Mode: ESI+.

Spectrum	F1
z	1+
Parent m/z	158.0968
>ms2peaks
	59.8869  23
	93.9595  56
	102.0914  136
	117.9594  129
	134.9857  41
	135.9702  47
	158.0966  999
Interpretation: Likely inorganic or metal-containing ion. A better scan would help confirm this. Confidence 0.78. RT 10.0 min.

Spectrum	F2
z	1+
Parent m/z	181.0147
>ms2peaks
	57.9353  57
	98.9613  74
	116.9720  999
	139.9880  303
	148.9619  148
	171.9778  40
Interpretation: Likely inorganic or metal-containing ion. Confidence 0.80. RT 9.9 min.

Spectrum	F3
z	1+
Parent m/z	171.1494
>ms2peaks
	55.0548  47 C4H7+
	72.0447  658 C3H6NO+ loss of C6H13N
	72.9374  463
	83.0858  171 C6H11+ loss of C3H8N2O
	88.9321  106
	89.0711  947 C3H9N2O+ loss of C6H10
	90.0743  38
	90.9474  211
	99.9482  113
	106.9428  48
	107.0850  27
	113.9641  38
	116.9714  42
	124.9535  33
	127.8877  24
	129.9587  162
	139.9886  30
	147.9694  177
	161.1474  28
	171.1495  999 C9H19N2O+ (precursor)
Interpretation: Tentatively 3-Cyclohexyl-1,1-dimethylurea, CN(C)C(=O)NC1CCCCC1 (C9H18N2O, [M+H]+). Confidence 0.57. RT 9.7 min.
Chance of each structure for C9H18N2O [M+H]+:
  3-Cyclohexyl-1,1-dimethylurea, CN(C)C(=O)NC1CCCCC1: 57%
  other: 43%

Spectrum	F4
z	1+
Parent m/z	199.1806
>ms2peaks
	55.0552  42 C4H7+
	74.0968  999 C4H12N+
	100.0756  212 C5H10NO+ loss of C6H13N
	115.9643  672
	117.9593  313
	133.9746  180
	135.9703  92
	158.1541  104 C9H20NO+ loss of C2H3N
	199.1809  291 C11H23N2O+ (precursor)
Interpretation: Likely formula C11H22N2O ([M+H]+, ion C11H23N2O+). Likely class: Organic carbonic acids and derivatives. Confidence 0.75. RT 9.8 min.
Chance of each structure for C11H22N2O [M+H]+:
  3-cyclohexyl-1,1-diethylurea, CCN(CC)C(=O)NC1CCCCC1: 30%
  other: 70%

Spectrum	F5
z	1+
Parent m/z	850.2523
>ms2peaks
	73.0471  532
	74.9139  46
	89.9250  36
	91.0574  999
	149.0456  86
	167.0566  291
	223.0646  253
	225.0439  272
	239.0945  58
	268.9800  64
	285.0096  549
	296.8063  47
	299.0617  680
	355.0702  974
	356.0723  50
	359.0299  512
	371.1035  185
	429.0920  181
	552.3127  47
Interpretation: Likely siloxane background ion. Confidence 0.95. RT 9.9 min.

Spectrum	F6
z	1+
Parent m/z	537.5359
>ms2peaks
	281.2949  251 C18H37N2+
	282.2788  999 C18H36NO+
	283.2826  102
	299.3057  189 C18H39N2O+
	300.3102  22
	537.5391  46 C34H69N2O2+ (precursor)
Interpretation: Tentatively N-[2-(hexadecanoylamino)ethyl]hexadecanamide, CCCCCCCCCCCCCCCC(=O)NCCNC(=O)CCCCCCCCCCCCCCC or a related isomer (C34H68N2O2, [M+H]+). Likely class: Fatty Acyls. Confidence 0.68. RT 9.8 min.
Chance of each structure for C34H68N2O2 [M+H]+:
  N-[2-(hexadecanoylamino)ethyl]hexadecanamide, CCCCCCCCCCCCCCCC(=O)NCCNC(=O)CCCCCCCCCCCCCCC: 68%
  other: 32%

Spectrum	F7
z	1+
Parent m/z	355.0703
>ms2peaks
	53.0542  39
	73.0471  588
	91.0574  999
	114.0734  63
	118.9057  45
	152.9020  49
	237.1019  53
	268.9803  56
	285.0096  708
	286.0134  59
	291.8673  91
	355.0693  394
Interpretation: Likely siloxane background ion. Confidence 0.95. RT 9.6 min.

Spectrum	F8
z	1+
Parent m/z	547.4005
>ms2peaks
	54.9433  39
	57.0704  294 C4H9+
	71.0535  39
	71.0860  366 C5H11+
	113.1327  71 C8H17+
	193.0132  804 C9H5O5+
	218.8558  40
	305.1379  999 C17H21O5+
	448.8193  47
Interpretation: Likely formula C33H54O6 ([M+H]+, ion C33H55O6+). Likely class: Benzene and substituted derivatives. Confidence 1.00. RT 10.2 min.
Chance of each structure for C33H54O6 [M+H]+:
  Tris(2-ethylhexyl)trimellitate, CCCCC(CC)COC(=O)c1ccc(C(=O)OCC(CC)CCCC)c(C(=O)OCC(CC)CCCC)c1: 30%
  tris(6-methylheptyl) benzene-1,2,4-tricarboxylate, CC(C)CCCCCOC(=O)c1ccc(C(=O)OCCCCCC(C)C)c(C(=O)OCCCCCC(C)C)c1: 12%
  trioctyl benzene-1,2,4-tricarboxylate, CCCCCCCCOC(=O)c1ccc(C(=O)OCCCCCCCC)c(C(=O)OCCCCCCCC)c1: 11%
  tris(2-ethylhexyl) benzene-1,2,3-tricarboxylate, CCCCC(CC)COC(=O)c1cccc(C(=O)OCC(CC)CCCC)c1C(=O)OCC(CC)CCCC: 4%
  tris(6-methylheptyl) benzene-1,2,3-tricarboxylate, CC(C)CCCCCOC(=O)c1cccc(C(=O)OCCCCCC(C)C)c1C(=O)OCCCCCC(C)C: 4%
  other: 39%

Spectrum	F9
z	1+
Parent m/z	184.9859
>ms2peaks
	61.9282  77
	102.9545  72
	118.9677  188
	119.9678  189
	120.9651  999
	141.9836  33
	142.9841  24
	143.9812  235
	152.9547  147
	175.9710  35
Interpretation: Likely inorganic or metal-containing ion. Confidence 0.80. RT 10.2 min.

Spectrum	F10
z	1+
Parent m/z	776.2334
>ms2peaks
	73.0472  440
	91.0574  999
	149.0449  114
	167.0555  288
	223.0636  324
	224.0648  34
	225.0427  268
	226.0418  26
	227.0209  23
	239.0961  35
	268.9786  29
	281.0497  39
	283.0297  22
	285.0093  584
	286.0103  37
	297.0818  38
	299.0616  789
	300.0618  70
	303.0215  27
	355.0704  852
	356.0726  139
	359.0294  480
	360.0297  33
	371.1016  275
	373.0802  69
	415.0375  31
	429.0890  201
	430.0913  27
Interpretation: Likely siloxane background ion. Confidence 0.95. RT 9.6 min.

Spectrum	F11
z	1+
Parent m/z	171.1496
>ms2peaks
	55.0550  46 C4H7+
	57.0707  42 C4H9+
	72.0448  658 C3H6NO+ loss of C6H13N
	72.9375  340
	83.0860  182 C6H11+ loss of C3H8N2O
	89.0711  999 C3H9N2O+ loss of C6H10
	90.9482  187
	99.9488  34
	103.8704  32
	107.9501  37
	116.9724  72
	118.9661  35
	124.9527  37
	129.9590  69
	134.9295  35
	147.9697  187
	171.1499  923 C9H19N2O+ (precursor)
Interpretation: Tentatively 3-Cyclohexyl-1,1-dimethylurea, CN(C)C(=O)NC1CCCCC1 (C9H18N2O, [M+H]+). Confidence 0.58. RT 10.2 min.
Chance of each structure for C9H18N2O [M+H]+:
  3-Cyclohexyl-1,1-dimethylurea, CN(C)C(=O)NC1CCCCC1: 58%
  other: 42%

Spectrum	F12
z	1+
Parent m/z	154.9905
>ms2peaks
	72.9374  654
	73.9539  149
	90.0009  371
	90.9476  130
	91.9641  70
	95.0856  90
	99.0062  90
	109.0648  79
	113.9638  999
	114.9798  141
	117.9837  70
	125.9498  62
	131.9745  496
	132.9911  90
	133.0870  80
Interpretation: Likely inorganic or metal-containing ion. Confidence 0.80. RT 9.8 min.

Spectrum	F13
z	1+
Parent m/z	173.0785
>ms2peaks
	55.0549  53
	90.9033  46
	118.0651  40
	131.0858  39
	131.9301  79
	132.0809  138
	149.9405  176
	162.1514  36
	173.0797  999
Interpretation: Likely inorganic or metal-containing ion. Confidence 0.80. RT 9.5 min.

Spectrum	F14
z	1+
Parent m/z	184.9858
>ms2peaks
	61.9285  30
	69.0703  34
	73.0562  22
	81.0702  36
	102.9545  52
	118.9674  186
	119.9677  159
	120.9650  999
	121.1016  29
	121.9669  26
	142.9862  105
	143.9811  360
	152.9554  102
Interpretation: Likely inorganic or metal-containing ion. Confidence 0.80. RT 9.7 min.

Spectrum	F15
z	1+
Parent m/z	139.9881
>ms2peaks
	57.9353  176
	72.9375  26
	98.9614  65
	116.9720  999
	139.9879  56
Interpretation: Likely inorganic or metal-containing ion. Confidence 0.80. RT 9.8 min.

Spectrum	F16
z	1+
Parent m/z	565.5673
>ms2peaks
	69.0707  21
	147.8786  22
	281.2953  308 C18H37N2+
	282.2790  999 C18H36NO+
	283.2828  123
	299.3054  135 C18H39N2O+
	309.3257  268 C20H41N2+
	310.3100  926 C20H40NO+
	311.3147  52
	319.1973  22
	327.3370  133 C20H43N2O+
	565.5640  35 C36H73N2O2+ (precursor)
Interpretation: [M+H]+ of C36H72N2O2; probably N-[2-(hexadecanoylamino)ethyl]octadecanamide, CCCCCCCCCCCCCCCCCC(=O)NCCNC(=O)CCCCCCCCCCCCCCC or a near isomer. Likely class: Fatty Acyls. Confidence 0.73. RT 9.8 min.
Chance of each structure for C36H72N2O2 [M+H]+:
  N-[2-(hexadecanoylamino)ethyl]octadecanamide, CCCCCCCCCCCCCCCCCC(=O)NCCNC(=O)CCCCCCCCCCCCCCC: 73%
  other: 27%

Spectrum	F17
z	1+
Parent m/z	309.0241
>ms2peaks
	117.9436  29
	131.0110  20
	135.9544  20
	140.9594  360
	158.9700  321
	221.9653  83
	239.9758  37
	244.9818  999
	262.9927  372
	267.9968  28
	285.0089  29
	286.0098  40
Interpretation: Likely inorganic or metal-containing ion. Confidence 0.80. RT 9.8 min.

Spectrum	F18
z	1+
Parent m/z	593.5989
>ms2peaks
	78.9478  55
	253.2623  55
	274.7437  56
	309.3262  360 C20H41N2+
	310.3104  999 C20H40NO+
	311.3145  117
	327.3368  265 C20H43N2O+
	451.8199  52
	578.0379  62
Interpretation: [M+H]+ of C38H76N2O2; probably CCCCCCCCCCCCCCCCCC(=O)NCCNC(=O)CCCCCCCCCCCCCCCCC or a near isomer. Likely class: Fatty Acyls. Confidence 0.75. RT 9.8 min.
Chance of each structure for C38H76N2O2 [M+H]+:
  CCCCCCCCCCCCCCCCCC(=O)NCCNC(=O)CCCCCCCCCCCCCCCCC: 75%
  other: 25%

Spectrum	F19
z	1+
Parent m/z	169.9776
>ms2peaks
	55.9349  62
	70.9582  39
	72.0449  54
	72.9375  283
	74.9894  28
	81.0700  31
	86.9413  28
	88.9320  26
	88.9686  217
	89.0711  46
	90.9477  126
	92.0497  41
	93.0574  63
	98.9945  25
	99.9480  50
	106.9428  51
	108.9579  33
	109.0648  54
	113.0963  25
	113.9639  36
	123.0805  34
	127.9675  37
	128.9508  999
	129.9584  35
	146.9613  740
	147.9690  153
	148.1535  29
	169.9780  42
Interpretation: Likely inorganic or metal-containing ion. Confidence 0.80. RT 9.7 min.

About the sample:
MS platform: Q Exactive
Material: Sigma chemical standard mixture
Method: C18 reversed-phase UHPLC, Q Exactive, LC-MS/MS
Run type: standard
Title: ONR - Primary - Standards
